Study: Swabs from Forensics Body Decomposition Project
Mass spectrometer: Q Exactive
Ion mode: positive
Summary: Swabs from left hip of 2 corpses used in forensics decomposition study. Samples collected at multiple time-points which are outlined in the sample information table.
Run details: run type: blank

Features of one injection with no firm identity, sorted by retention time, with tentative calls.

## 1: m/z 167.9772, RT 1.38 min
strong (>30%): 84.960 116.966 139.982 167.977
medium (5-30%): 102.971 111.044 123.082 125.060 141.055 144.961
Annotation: Reads as inorganic or metal-containing ion. Estimated probability 0.80.

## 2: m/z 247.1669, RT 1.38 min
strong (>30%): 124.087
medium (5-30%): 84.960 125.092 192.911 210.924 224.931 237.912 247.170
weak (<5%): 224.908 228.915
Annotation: Ion formula probably C12H19N6+. Estimated probability 0.68.

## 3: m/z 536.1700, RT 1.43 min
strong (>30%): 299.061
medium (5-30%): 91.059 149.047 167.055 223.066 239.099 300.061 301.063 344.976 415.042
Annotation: Reads as siloxane background ion. Estimated probability 0.95.

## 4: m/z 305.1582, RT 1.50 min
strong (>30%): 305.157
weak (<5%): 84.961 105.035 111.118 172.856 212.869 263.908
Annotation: Ion formula C12H26NaO7+; adduct and structure open. This ion alone may not settle the call.

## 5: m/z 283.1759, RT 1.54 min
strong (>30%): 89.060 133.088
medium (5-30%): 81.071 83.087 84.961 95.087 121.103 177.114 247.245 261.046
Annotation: Tentatively Hexaethylene glycol, OCCOCCOCCOCCOCCOCCO (C12H26O7, [M+H]+). Estimated probability 0.58.
Chance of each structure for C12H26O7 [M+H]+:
  Hexaethylene glycol, OCCOCCOCCOCCOCCOCCO: 0.58
  other: 0.42

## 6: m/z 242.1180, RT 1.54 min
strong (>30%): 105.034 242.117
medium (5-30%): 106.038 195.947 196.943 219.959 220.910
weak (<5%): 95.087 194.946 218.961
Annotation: Formula candidates: C15H16NO2+ 0.81. Top candidate: [M+H]+ of C15H15NO2.

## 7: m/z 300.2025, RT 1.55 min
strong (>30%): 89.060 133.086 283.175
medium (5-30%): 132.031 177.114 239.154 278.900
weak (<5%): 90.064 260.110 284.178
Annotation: Ion formula probably C12H30NO7+. This ion alone may not settle the call. Estimated probability 0.77.

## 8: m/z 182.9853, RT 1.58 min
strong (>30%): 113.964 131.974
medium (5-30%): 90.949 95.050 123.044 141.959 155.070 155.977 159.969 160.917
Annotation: Reads as inorganic or metal-containing ion. Estimated probability 0.80.
